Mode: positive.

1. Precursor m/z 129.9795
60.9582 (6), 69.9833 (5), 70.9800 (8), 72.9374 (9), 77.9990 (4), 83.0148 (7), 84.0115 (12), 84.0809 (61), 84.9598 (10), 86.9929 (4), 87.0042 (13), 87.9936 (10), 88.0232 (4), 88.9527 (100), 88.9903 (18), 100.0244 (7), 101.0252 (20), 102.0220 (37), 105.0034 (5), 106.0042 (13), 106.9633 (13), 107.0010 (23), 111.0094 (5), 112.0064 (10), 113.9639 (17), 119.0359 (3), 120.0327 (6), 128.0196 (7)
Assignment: Probably not a sample metabolite as such: nickel adduct ion, NiC3H6NO+. Estimated probability 0.81. Elutes at 0.2 min.

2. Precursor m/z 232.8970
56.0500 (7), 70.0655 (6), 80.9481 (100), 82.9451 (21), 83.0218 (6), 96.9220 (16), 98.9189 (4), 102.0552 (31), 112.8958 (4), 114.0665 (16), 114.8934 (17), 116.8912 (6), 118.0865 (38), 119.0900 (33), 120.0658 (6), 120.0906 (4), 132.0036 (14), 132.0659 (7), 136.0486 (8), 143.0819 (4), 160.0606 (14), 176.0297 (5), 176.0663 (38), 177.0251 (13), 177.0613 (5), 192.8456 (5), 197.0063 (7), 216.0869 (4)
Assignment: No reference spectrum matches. No formula scored well. Elutes at 0.3 min.

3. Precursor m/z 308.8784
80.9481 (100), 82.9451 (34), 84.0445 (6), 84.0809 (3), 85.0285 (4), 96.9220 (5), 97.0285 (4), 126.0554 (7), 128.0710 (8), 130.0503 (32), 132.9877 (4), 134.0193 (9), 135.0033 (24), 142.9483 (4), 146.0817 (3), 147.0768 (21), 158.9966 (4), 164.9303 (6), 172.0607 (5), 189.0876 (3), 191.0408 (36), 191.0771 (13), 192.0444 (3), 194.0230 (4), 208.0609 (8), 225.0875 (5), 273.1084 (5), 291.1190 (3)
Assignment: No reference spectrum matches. No formula scored well. Fragments with one fitting formula: 84.0445 C4H6NO+. Elutes at 0.3 min.

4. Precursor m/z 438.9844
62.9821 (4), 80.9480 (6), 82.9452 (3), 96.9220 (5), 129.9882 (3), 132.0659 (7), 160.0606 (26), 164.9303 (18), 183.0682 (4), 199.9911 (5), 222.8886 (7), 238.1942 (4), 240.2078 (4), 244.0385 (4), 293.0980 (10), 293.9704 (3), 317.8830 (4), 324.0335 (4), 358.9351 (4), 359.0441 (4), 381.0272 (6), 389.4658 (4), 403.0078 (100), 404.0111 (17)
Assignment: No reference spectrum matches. No formula scored well. Losses from the precursor: HCl to 403.0078. Fragments with one fitting formula: 160.0606 C6H10NO4+, 132.0659 C5H10NO3+. Elutes at 0.3 min.

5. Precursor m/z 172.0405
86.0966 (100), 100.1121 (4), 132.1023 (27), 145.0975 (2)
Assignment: Ion formula C5H11NNaO2S+; adduct and structure open. Another ion of the same compound would help confirm this. Much of the strong signal is not assigned to this ion. Elutes at 0.4 min.

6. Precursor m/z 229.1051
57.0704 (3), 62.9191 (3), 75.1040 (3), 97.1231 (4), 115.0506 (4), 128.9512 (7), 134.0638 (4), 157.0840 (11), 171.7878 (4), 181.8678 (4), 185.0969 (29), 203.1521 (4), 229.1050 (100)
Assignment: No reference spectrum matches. No formula scored well. Fragments with one fitting formula: 57.0704 C4H9+. Elutes at 1.9 min.

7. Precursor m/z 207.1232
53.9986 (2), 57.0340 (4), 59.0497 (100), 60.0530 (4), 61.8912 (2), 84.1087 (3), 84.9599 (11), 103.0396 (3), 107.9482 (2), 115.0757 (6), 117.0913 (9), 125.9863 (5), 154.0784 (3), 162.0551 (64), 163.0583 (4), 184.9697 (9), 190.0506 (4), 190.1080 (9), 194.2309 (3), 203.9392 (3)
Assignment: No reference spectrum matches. No formula scored well. Fragments with one fitting formula: 117.0913 C6H13O2+, 115.0757 C6H11O2+, 59.0497 C3H7O+. Elutes at 1.9 min.

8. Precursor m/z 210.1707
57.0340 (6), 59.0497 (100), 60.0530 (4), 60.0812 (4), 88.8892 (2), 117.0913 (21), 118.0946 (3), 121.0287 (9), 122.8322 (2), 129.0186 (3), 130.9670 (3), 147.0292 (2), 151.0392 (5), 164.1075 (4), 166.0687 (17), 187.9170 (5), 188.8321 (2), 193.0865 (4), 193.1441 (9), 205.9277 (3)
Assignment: Likely formula C9H20O4 ([M+NH4]+, ion C9H24NO4+). This scan alone may not settle the call. Estimated probability 0.77. Elutes at 2.0 min.
Assigned peaks: m/z 57.0340 C3H5O+ (C6H19NO3 lost); m/z 59.0497 C3H7O+ (C6H17NO3 lost); m/z 117.0913 C6H13O2+ (C3H11NO2 lost); m/z 193.1441 C9H21O4+ (NH3 lost)

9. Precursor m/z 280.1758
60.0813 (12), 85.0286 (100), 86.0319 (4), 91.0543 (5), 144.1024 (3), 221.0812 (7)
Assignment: Tentative composition C12H26NO6+. Estimated probability 0.73. Elutes at 2.2 min.
Assigned peaks: m/z 60.0813 C3H10N+; m/z 85.0286 C4H5O2+ (C8H21NO4 lost); m/z 91.0543 C7H7+ (C5H19NO6 lost)

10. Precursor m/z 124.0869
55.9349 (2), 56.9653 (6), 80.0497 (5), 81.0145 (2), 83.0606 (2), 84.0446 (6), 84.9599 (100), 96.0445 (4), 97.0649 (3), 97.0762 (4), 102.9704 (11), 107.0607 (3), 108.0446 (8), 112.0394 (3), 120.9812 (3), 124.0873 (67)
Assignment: Tentative composition C6H10N3+. This spectrum alone may not be enough to confirm it. Much of the strong signal is not assigned to this ion. Elutes at 2.3 min.

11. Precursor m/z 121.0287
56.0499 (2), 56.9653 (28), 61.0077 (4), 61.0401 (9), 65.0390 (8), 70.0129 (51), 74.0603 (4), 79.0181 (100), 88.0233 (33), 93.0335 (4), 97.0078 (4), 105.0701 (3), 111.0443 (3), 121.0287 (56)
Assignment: Tentatively Salicylic acid, O=C(O)c1ccccc1O (C7H6O3, [M+H-H2O]+). Elutes at 2.5 min.

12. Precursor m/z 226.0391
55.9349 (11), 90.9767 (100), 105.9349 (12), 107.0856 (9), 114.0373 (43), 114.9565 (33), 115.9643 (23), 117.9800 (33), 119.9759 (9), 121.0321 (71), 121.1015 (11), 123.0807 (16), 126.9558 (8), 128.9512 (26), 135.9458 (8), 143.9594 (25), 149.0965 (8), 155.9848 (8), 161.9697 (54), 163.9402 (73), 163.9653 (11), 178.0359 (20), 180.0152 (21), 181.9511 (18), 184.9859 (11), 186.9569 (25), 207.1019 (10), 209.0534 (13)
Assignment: Likely formula C7H15NOS3 ([M+H]+, ion C7H16NOS3+). Much of the strong signal is not assigned to this ion. Elutes at 2.6 min.

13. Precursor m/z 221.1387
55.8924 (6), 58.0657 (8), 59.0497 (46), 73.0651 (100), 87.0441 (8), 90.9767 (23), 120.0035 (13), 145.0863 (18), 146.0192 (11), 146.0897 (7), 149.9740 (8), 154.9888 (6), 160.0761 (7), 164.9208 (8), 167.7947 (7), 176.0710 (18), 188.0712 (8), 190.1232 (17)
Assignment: Tentative composition C10H21O5+. Estimated probability 0.77. Elutes at 2.7 min.
Assigned peaks: m/z 59.0497 C3H7O+ (C7H14O4 lost); m/z 73.0651 C4H9O+ (C6H12O4 lost); m/z 87.0441 C4H7O2+ (C6H14O3 lost); m/z 145.0863 C7H13O3+ (C3H8O2 lost)

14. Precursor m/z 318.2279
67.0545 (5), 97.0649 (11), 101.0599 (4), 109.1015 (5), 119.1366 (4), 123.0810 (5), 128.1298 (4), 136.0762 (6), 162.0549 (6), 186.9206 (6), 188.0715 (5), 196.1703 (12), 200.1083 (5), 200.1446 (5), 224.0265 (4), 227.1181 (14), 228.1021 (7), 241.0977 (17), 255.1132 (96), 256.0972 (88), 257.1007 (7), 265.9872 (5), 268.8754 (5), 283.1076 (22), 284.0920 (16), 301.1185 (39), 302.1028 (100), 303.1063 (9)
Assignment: Ion formula C16H32NO5+; adduct and structure open. This scan alone may not settle the call. Much of the strong signal is not assigned to this ion. Elutes at 3.1 min.

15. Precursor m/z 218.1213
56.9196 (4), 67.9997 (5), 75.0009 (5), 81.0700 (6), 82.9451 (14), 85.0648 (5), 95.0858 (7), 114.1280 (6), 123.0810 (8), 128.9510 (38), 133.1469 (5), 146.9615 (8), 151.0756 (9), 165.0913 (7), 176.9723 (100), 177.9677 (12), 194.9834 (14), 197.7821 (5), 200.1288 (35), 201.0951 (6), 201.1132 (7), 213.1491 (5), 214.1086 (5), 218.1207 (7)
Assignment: Ion formula C10H20NO2S+; adduct and structure open. This scan alone may not settle the call. Much of the strong signal is not assigned to this ion. Elutes at 3.1 min.

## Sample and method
Organism: Homo sapiens
Mass spectrometer: Q Exactive
Study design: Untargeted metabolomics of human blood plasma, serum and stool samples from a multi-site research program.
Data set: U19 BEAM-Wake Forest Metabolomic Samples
Keywords: Serum, Plasma, Fecal
